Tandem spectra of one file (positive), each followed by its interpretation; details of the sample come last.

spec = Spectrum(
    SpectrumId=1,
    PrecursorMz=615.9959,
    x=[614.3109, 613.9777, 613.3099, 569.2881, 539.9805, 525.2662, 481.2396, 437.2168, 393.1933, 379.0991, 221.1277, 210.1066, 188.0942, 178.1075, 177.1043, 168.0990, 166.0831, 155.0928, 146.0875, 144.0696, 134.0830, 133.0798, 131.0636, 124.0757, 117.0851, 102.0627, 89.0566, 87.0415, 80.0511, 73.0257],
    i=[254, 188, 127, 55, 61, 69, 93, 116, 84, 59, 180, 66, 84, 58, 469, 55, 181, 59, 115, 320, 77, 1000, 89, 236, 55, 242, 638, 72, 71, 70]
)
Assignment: Small ions: 155.0928 C6H11N4O+, 124.0757 C7H10NO+. It comes off at 183 s.

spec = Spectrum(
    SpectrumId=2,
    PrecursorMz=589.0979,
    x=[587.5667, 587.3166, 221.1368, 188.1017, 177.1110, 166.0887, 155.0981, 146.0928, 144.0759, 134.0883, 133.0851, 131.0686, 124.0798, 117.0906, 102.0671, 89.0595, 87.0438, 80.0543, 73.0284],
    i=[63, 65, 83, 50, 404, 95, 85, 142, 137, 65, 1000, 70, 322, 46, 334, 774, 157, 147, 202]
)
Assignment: Small ions: 146.0928 C5H12N3O2+, 89.0595 C4H9O2+, 87.0438 C4H7O2+, 73.0284 C3H5O2+. Commonly read as 89.0595 (polyethylene glycol unit), though other structures fit. It comes off at 186 s.

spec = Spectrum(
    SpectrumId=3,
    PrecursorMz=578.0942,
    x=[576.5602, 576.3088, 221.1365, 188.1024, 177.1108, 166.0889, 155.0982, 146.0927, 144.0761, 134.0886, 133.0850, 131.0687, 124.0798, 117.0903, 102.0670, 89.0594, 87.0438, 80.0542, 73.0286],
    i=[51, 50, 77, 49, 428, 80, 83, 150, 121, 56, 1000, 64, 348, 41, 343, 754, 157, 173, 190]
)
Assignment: Small ions: 146.0927 C5H12N3O2+, 89.0594 C4H9O2+, 87.0438 C4H7O2+, 73.0286 C3H5O2+. Commonly read as 89.0594 (polyethylene glycol unit), though other structures fit. It comes off at 187 s.

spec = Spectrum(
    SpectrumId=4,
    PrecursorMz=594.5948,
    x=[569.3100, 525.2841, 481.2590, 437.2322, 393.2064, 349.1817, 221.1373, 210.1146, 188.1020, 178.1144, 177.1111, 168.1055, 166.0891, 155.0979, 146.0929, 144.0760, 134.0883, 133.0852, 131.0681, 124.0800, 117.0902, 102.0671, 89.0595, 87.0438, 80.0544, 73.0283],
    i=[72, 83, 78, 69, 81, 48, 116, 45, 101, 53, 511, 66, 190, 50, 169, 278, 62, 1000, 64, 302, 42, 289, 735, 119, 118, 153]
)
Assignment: Small ions: 89.0595 C4H9O2+, 87.0438 C4H7O2+, 73.0283 C3H5O2+. Commonly read as 89.0595 (polyethylene glycol unit), though other structures fit. It comes off at 187 s.

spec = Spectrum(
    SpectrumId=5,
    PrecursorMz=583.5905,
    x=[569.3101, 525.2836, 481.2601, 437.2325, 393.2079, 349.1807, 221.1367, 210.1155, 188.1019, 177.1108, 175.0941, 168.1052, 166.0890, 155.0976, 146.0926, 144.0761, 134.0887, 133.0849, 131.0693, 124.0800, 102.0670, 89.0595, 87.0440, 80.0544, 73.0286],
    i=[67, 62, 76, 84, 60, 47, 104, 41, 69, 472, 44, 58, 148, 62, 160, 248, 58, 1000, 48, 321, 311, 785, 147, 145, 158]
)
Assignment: Small ions: 146.0926 C5H12N3O2+, 89.0595 C4H9O2+, 87.0440 C4H7O2+, 73.0286 C3H5O2+. Commonly read as 89.0595 (polyethylene glycol unit), though other structures fit. It comes off at 187 s.

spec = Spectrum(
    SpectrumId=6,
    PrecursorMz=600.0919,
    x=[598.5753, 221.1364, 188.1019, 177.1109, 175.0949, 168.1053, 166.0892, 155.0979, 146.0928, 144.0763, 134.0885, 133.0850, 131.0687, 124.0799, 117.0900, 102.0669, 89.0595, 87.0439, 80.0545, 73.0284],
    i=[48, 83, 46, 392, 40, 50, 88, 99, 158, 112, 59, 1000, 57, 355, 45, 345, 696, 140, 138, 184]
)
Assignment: Small ions: 146.0928 C5H12N3O2+, 144.0763 C5H10N3O2+, 89.0595 C4H9O2+, 87.0439 C4H7O2+, 73.0284 C3H5O2+. Commonly read as 89.0595 (polyethylene glycol unit), though other structures fit. It comes off at 187 s.

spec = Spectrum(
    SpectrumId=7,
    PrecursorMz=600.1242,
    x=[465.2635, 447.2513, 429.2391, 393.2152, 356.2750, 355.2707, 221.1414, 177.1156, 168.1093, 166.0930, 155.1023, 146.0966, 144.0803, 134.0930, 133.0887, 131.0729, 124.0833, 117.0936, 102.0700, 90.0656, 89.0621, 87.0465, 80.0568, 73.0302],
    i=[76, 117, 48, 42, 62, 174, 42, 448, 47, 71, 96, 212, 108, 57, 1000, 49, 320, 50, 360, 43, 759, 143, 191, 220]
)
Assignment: Small ions: 146.0966 C10H12N+, 144.0803 C10H10N+. It comes off at 189 s.

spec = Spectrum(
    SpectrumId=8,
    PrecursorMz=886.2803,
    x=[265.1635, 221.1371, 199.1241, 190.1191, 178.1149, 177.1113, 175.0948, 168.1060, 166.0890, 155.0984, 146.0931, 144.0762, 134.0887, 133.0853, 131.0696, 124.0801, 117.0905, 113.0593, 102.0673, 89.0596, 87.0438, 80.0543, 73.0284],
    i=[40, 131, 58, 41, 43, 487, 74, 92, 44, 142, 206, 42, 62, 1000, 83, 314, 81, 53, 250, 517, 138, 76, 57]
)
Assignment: Small ions: 89.0596 C4H9O2+, 87.0438 C4H7O2+, 73.0284 C3H5O2+. Commonly read as 89.0596 (polyethylene glycol unit), though other structures fit. It comes off at 198 s.

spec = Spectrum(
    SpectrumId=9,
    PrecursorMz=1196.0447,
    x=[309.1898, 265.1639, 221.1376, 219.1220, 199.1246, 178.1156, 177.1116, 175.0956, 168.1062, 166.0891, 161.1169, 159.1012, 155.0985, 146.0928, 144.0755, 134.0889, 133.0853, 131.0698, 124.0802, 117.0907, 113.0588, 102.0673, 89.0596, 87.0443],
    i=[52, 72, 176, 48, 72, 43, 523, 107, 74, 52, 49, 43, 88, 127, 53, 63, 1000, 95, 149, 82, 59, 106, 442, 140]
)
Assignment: Small ions: 146.0928 C5H12N3O2+, 89.0596 C4H9O2+, 87.0443 C4H7O2+. Commonly read as 89.0596 (polyethylene glycol unit), though other structures fit. It comes off at 199 s.

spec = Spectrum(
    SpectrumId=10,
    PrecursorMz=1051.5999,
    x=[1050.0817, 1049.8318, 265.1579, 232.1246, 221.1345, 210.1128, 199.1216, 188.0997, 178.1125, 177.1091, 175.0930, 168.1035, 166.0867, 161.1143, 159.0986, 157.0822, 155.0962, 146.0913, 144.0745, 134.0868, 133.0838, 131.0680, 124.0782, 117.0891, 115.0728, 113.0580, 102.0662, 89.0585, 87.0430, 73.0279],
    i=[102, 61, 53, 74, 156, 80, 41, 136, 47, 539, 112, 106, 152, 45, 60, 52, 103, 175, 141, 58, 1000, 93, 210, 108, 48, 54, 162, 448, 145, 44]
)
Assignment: Small ions: 166.0867 C9H12NO2+, 102.0662 C3H8N3O+. It comes off at 202 s.

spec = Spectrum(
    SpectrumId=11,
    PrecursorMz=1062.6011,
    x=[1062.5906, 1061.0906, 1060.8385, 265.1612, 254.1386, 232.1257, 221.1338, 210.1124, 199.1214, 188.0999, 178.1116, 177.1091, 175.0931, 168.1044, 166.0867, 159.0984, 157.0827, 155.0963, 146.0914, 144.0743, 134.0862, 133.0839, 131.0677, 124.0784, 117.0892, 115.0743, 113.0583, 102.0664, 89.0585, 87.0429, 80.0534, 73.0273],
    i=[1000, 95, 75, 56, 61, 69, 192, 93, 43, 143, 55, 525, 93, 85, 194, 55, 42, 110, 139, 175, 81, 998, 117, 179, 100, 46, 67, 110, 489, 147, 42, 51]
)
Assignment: Small ions: 166.0867 C9H12NO2+, 102.0664 C3H8N3O+. It comes off at 203 s.

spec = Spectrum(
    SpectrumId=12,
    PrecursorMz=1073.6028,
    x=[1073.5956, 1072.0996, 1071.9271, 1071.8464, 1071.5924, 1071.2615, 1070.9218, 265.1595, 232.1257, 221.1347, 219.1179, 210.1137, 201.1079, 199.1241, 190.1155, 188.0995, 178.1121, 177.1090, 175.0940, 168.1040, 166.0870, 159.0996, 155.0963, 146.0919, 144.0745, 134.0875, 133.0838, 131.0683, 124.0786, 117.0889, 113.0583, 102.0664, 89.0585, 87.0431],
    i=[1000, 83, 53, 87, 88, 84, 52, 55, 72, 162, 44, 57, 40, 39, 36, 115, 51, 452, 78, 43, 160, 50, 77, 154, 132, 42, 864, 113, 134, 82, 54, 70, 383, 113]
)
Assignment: Small ions: 166.0870 C9H12NO2+, 146.0919 C5H12N3O2+, 102.0664 C3H8N3O+. It comes off at 203 s.

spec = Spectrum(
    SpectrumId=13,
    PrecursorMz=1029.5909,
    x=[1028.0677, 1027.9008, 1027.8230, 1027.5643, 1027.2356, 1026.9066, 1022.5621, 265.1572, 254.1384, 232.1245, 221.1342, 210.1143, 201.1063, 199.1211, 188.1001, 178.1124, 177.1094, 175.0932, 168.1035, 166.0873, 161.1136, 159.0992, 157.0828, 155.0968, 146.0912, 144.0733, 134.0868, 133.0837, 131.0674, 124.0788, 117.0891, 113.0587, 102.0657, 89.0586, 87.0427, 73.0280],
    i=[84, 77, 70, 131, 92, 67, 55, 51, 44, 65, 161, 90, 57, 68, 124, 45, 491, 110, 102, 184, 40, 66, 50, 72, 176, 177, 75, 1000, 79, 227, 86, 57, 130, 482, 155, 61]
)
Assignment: Small ions: 102.0657 C3H8N3O+, 73.0280 C3H5O2+. It comes off at 203 s.

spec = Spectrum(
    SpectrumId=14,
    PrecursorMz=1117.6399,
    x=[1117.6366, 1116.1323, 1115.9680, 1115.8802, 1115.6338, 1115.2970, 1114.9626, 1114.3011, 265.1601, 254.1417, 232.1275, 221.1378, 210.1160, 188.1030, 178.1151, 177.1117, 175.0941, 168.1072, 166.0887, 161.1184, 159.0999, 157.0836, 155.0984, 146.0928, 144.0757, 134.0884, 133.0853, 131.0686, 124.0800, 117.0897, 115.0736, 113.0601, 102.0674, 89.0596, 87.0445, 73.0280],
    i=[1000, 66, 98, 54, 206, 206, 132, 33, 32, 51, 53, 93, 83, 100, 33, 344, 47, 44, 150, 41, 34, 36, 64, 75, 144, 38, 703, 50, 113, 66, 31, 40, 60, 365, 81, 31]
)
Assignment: Small ions: 146.0928 C5H12N3O2+, 113.0601 C6H9O2+, 89.0596 C4H9O2+, 87.0445 C4H7O2+. Commonly read as 89.0596 (polyethylene glycol unit), though other structures fit. It comes off at 204 s.

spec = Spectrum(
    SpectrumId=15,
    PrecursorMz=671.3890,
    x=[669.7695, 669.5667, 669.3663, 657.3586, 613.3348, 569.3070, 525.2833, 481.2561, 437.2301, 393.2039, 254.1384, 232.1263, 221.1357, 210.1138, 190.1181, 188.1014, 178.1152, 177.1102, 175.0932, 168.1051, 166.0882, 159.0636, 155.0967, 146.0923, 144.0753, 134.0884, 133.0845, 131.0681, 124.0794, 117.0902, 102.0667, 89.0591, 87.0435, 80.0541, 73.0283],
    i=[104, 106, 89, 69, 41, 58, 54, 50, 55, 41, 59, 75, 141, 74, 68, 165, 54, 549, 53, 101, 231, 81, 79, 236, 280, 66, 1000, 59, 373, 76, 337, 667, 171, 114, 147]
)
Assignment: Small ions: 146.0923 C5H12N3O2+, 89.0591 C4H9O2+, 87.0435 C4H7O2+, 73.0283 C3H5O2+. Commonly read as 89.0591 (polyethylene glycol unit), though other structures fit. It comes off at 206 s.
